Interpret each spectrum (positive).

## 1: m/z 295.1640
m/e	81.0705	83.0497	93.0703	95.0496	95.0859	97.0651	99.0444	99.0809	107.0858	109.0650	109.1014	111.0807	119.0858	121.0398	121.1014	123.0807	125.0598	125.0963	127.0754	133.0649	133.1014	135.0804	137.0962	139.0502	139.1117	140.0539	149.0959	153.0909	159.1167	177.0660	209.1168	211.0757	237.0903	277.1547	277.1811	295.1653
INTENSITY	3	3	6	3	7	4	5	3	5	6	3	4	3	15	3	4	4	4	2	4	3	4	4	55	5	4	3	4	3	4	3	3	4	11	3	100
annotation	C6H9+	C5H7O+	C7H9+	C6H7O+	C7H11+	C6H9O+	C5H7O2+	C6H11O+	C8H11+	C7H9O+	C8H13+	C7H11O+	C9H11+	C6H5N2O+	C9H13+	C8H11O+	C7H9O2+	C8H13O+	C7H11O2+	C9H9O+	C10H13+	C9H11O+	C9H13O+	C6H7N2O2+	C9H15O+	-	C10H13O+	C9H13O2+	C12H15+	C9H9N2O2+	C12H17O3+ (C3H6N2O lost)	-	-	C15H21N2O3+ (H2O lost)	-	precursor
Assignment: Likely formula C15H22N2O4 ([M+H]+, ion C15H23N2O4+). Elutes at 2.8 min.

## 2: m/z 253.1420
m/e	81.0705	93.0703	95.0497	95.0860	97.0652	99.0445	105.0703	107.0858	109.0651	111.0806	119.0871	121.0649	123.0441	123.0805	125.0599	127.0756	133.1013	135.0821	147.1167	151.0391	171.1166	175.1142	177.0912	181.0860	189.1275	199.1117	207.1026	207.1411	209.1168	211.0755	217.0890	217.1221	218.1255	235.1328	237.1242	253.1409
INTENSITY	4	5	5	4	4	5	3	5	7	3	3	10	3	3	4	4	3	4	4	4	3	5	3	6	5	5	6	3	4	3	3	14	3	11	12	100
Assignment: Precursor loses H2O to 235.1328, 2 H2O to 217.1221, 3 H2O to 199.1117. Small ions: 147.1167 C11H15+, 133.1013 C10H13+, 127.0756 C7H11O2+, 125.0599 C7H9O2+, 123.0805 C8H11O+, 123.0441 C7H7O2+, 121.0649 C8H9O+, 111.0806 C7H11O+, 109.0651 C7H9O+, 107.0858 C8H11+, 105.0703 C8H9+, 99.0445 C5H7O2+, 97.0652 C6H9O+, 95.0860 C7H11+, 93.0703 C7H9+, 81.0705 C6H9+. No confident formula. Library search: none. Elutes at 2.6 min.

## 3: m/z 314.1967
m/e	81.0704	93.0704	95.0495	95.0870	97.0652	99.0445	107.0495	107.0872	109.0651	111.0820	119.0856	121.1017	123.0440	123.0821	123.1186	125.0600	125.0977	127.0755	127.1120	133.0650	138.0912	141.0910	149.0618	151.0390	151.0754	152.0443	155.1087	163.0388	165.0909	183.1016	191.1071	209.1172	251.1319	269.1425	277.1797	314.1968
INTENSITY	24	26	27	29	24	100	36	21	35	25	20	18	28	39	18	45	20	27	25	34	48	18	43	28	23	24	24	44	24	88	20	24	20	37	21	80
annotation	C6H9+	C7H9+	C6H7O+	-	C6H9O+	C5H7O2+	C7H7O+	-	C7H9O+	-	C9H11+	C9H13+	C7H7O2+	-	-	C7H9O2+	-	C7H11O2+	C8H15O+	C9H9O+	C8H12NO+	C8H13O2+	-	C8H7O3+	C9H11O2+	-	-	C9H7O3+	C10H13O2+	C10H15O3+	-	C12H17O3+	-	-	-	precursor
Assignment: Best ion formula, uncertain: C16H28NO5+. Elutes at 2.8 min.

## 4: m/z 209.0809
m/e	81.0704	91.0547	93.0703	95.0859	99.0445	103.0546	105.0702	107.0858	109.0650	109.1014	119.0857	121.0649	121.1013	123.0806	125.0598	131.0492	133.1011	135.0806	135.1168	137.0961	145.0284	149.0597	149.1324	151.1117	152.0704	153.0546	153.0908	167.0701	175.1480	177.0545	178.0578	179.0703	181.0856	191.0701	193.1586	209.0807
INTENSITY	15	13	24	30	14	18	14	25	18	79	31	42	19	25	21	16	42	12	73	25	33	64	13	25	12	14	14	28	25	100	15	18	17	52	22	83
annotation	C6H9+	C7H7+	C7H9+	C7H11+	C5H7O2+	C8H7+	C8H9+	C8H11+	C7H9O+	C8H13+ (C3O4 lost)	C9H11+ (C2H2O4 lost)	C8H9O+ (C3H4O3 lost)	C9H13+ (C2O4 lost)	C8H11O+ (C3H2O3 lost)	C7H9O2+ (C4H4O2 lost)	C9H7O+ (C2H6O3 lost)	-	C9H11O+ (C2H2O3 lost)	-	C9H13O+ (C2O3 lost)	C9H5O2+ (C2H8O2 lost)	C9H9O2+ (C2H4O2 lost)	-	-	-	C8H9O3+ (C3H4O lost)	C9H13O2+ (C2O2 lost)	C9H11O3+ (C2H2O lost)	-	C10H9O3+ (CH4O lost)	-	C10H11O3+ (CH2O lost)	C10H13O3+ (CO lost)	C11H11O3+ (H2O lost)	-	precursor
Assignment: Tentatively Sinapaldehyde, COc1cc(C=CC=O)cc(OC)c1O (C11H12O4, [M+H]+). Elutes at 2.8 min.
Structure candidates for C11H12O4 [M+H]+, most likely first: Sinapaldehyde, COc1cc(C=CC=O)cc(OC)c1O (0.53); something else (0.47)

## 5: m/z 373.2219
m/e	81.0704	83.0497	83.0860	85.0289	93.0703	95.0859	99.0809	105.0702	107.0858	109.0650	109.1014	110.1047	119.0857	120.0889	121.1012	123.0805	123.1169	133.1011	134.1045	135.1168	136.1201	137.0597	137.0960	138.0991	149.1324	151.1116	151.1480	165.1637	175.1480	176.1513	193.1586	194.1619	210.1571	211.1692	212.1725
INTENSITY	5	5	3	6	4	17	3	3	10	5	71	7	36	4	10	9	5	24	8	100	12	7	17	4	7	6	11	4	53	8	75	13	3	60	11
annotation	C6H9+	C5H7O+	-	C4H5O2+	-	C7H11+	-	-	C8H11+	C7H9O+	C8H13+	-	C9H11+	-	C9H13+	C8H11O+	C9H15+	C10H13+	-	C10H15+	-	C8H9O2+	C9H13O+	-	C11H17+	C10H15O+	C11H19+	-	C13H19+	-	C13H21O+	-	-	C13H23O2+	-
Assignment: Likely formula C19H32O7 ([M+H]+, ion C19H33O7+). Elutes at 2.6 min.
Structure candidates for C19H32O7 [M+H]+, most likely first: CC1=CC(=O)CC(C)(C)C1CCC(C)OC1OC(CO)C(O)C(O)C1O (0.12); something else (0.88)

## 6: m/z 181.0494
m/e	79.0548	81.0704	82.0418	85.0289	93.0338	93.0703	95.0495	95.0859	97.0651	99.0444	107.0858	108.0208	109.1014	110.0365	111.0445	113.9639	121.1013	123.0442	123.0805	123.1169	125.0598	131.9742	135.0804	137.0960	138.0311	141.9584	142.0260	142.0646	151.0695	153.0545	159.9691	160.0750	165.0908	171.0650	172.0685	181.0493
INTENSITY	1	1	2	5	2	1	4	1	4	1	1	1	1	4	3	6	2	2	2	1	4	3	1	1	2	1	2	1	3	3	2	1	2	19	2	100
annotation	C6H7+	C6H9+ (C3O4 lost)	-	C4H5O2+ (C5H4O2 lost)	C6H5O+ (C3H4O3 lost)	C7H9+ (C2O4 lost)	C6H7O+ (C3H2O3 lost)	-	C6H9O+ (C3O3 lost)	C5H7O2+ (C4H2O2 lost)	-	-	-	C6H6O2+•	C6H7O2+ (C3H2O2 lost)	-	-	C7H7O2+ (C2H2O2 lost)	-	-	C7H9O2+ (C2O2 lost)	-	-	-	C7H6O3+•	-	C6H6O4+•	-	-	C8H9O3+ (CO lost)	-	-	-	-	-	precursor
Assignment: Tentatively Syringic acid, COc1cc(C(=O)O)cc(OC)c1O (C9H10O5, [M+H-H2O]+). Elutes at 2.6 min.
Structure candidates for C9H10O5 [M+H-H2O]+, most likely first: Syringic acid, COc1cc(C(=O)O)cc(OC)c1O (0.56); 3-Hydroxy-4,5-dimethoxybenzoic acid, COc1cc(C(=O)O)cc(O)c1OC (0.04); something else (0.40)

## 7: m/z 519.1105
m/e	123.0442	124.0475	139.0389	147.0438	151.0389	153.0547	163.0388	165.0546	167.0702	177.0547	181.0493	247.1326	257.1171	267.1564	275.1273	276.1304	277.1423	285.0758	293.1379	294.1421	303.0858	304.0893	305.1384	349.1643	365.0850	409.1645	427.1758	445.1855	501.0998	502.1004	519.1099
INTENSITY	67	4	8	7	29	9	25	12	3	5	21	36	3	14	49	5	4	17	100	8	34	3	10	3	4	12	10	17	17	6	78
annotation	C7H7O2+	-	C7H7O3+	C9H7O2+	C8H7O3+	C8H9O3+	C9H7O3+	C9H9O3+	-	C10H9O3+	C9H9O4+	C15H19O3+	-	-	C16H19O4+	-	-	C16H13O5+	C16H21O5+	-	C16H15O6+	-	C17H21O5+	-	-	-	-	-	C22H22NaO12+ (H2O lost)	-	precursor
Assignment: Likely formula C22H24O13 ([M+Na]+, ion C22H24NaO13+). This scan alone may not settle the call. Elutes at 2.6 min.
Structure candidates for C22H24O13 [M+Na]+, most likely first: COc1cc(C(=O)OCC2OC(Oc3ccc(O)c(C(=O)O)c3)C(O)C(O)C2O)cc(OC)c1O (0.30); something else (0.70)

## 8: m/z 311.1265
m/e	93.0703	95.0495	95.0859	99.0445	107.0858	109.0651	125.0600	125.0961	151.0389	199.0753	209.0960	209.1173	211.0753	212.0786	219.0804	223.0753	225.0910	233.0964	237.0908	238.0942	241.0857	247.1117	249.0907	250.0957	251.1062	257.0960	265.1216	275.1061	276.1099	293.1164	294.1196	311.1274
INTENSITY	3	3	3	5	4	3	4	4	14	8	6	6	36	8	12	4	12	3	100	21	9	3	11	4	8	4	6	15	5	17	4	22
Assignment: Precursor loses H2O to 293.1164, 2 H2O to 275.1061. Formula candidates: C19H19O4+ (86% of fragment height); C11H23N2O6S+ (87% of fragment height); C14H20ClN4O2+ (78% of fragment height). Under C19H19O4+: main product ions: 293.1164 C19H17O3+, 275.1061 C19H15O2+, 265.1216 C18H17O2+, 257.0960 C19H13O+, 251.1062 C17H15O2+, 249.0907 C17H13O2+, 241.0857 C15H13O3+, 237.0908 C16H13O2+, 225.0910 C15H13O2+, 223.0753 C15H11O2+, 219.0804 C16H11O+, 211.0753 C14H11O2+, 209.0960 C15H13O+, 199.0753 C13H11O2+, 151.0389 C8H7O3+, 125.0961 C8H13O+, 99.0445 C5H7O2+. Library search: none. Elutes at 2.8 min.

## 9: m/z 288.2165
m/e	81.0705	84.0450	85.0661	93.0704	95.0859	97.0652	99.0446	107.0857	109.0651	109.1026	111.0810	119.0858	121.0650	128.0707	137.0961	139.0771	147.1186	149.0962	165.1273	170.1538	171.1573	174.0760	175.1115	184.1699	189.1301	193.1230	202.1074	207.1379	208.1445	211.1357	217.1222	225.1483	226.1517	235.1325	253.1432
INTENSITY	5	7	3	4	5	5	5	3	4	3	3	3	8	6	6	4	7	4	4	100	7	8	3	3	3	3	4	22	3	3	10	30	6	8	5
annotation	C6H9+	-	-	C7H9+	C7H11+	C6H9O+	C5H7O2+	-	-	-	-	-	C8H9O+	-	C9H13O+	-	-	-	-	C10H20NO+	-	C7H12NO4+	-	-	-	-	C9H16NO4+ (C6H14 lost)	C13H19O2+ (C2H11NO2 lost)	-	-	-	C13H21O3+ (C2H9NO lost)	-	-	-
Assignment: Best ion formula, uncertain: C15H30NO4+. Elutes at 2.8 min.

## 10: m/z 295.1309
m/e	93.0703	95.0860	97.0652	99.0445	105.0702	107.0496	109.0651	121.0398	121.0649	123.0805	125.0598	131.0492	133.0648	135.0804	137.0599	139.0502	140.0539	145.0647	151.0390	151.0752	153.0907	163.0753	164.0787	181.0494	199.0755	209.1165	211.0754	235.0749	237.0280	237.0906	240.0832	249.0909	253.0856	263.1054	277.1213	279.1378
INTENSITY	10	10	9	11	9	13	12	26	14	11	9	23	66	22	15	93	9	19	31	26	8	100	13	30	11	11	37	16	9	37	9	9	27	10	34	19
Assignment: Precursor loses H2O to 277.1213. Formula candidates: C11H23N2O5S+ (95% of fragment height). If right, neutral C11H22N2O5S, [M+H]+. Under C11H23N2O5S+: fragments: 277.1213 C11H21N2O4S+, 263.1054 C10H19N2O4S+, 253.0856 C8H17N2O5S+, 249.0909 C9H17N2O4S+, 237.0906 C8H17N2O4S+, 235.0749 C8H15N2O4S+, 211.0754 C6H15N2O4S+, 199.0755 C5H15N2O4S+, 163.0753 C10H11O2+, 153.0907 C9H13O2+, 151.0752 C9H11O2+, 151.0390 C8H7O3+, 145.0647 C10H9O+, 139.0502 C6H7N2O2+, 137.0599 C8H9O2+, 135.0804 C9H11O+, 133.0648 C9H9O+, 131.0492 C9H7O+, 125.0598 C7H9O2+, 123.0805 C8H11O+, 121.0649 C8H9O+, 121.0398 C6H5N2O+, 109.0651 C7H9O+, 107.0496 C7H7O+, 105.0702 C8H9+, 99.0445 C5H7O2+, 97.0652 C6H9O+, 95.0860 C7H11+, 93.0703 C7H9+. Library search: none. Elutes at 2.6 min.

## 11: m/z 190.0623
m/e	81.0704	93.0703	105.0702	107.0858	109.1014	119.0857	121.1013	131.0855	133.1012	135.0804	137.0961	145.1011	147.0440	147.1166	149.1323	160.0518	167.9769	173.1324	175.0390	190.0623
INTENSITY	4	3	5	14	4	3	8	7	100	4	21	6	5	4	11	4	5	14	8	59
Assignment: Small ions: 107.0858 C8H11+. No confident formula. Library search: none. Elutes at 2.7 min.

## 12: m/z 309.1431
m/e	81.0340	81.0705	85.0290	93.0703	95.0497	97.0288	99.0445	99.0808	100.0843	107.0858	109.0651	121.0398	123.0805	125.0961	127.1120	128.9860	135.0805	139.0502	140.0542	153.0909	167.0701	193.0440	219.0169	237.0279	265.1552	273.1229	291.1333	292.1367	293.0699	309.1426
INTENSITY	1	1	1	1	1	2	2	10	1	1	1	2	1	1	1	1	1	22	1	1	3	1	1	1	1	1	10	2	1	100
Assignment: Precursor loses H2O to 291.1333. Small ions: 139.0502 C6H7N2O2+, 125.0961 C8H13O+, 107.0858 C8H11+, 99.0808 C6H11O+, 99.0445 C5H7O2+, 97.0288 C5H5O2+. No confident formula. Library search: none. Elutes at 2.7 min.

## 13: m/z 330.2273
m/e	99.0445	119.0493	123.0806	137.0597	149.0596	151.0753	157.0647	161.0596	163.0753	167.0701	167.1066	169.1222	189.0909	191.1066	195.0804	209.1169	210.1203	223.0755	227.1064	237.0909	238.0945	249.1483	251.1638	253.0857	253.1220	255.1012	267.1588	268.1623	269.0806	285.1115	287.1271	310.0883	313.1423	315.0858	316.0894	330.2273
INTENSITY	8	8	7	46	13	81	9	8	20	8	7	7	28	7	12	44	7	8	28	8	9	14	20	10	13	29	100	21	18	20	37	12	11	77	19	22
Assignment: Likely formula C17H28O5 ([M+NH4]+, ion C17H32NO5+). Elutes at 2.7 min.

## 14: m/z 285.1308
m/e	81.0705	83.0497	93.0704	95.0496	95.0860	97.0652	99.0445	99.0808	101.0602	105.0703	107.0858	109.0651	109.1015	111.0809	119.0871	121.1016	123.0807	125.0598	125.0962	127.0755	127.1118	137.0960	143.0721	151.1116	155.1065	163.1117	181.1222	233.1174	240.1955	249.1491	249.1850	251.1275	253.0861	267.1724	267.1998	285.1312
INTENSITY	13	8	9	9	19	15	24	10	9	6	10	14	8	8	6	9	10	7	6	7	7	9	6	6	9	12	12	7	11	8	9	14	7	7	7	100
annotation	C6H9+	C5H7O+	C7H9+	C6H7O+	C7H11+	C6H9O+	C5H7O2+	C6H11O+	C5H9O2+	C8H9+	C8H11+	C7H9O+	C8H13+	C7H11O+	-	C9H13+	C8H11O+	C7H9O2+	C8H13O+	C7H11O2+	C8H15O+	C9H13O+	-	C10H15O+	C9H15O2+	C11H15O+	C11H17O2+	-	-	-	-	-	-	-	-	precursor
Assignment: Best ion formula, uncertain: C12H22NaO6+. This ion alone may not settle the call. Elutes at 2.6 min.

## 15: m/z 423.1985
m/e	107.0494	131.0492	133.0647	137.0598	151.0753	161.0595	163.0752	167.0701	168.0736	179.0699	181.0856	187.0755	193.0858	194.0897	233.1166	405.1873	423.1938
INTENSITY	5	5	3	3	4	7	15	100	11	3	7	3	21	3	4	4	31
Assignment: Formula candidates: C26H31O3S+ (90% of fragment height); C20H32NaO8+ (90% of fragment height). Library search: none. Elutes at 2.6 min.

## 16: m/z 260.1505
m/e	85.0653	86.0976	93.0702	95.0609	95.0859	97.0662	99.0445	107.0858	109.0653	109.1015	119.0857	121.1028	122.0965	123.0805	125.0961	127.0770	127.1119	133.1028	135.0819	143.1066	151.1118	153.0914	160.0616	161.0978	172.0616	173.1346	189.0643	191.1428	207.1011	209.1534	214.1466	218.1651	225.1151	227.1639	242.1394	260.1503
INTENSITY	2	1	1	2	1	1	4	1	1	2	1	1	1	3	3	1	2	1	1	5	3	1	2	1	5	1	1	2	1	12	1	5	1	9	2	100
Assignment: Precursor loses H2O to 242.1394. Small ions: 153.0914 C9H13O2+, 151.1118 C10H15O+, 143.1066 C8H15O2+, 127.1119 C8H15O+, 125.0961 C8H13O+, 123.0805 C8H11O+, 122.0965 C8H12N+, 109.1015 C8H13+, 109.0653 C7H9O+, 107.0858 C8H11+, 99.0445 C5H7O2+, 95.0859 C7H11+, 95.0609 C5H7N2+, 93.0702 C7H9+, 85.0653 C5H9O+. No confident formula. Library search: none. Elutes at 2.6 min.

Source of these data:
Sample origin: Homo sapiens
Acquired on: Q Exactive
Preparation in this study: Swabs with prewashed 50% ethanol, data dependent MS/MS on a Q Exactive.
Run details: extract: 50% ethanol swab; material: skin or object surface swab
Study: MS Group 4 Person 4.1 through 4.4
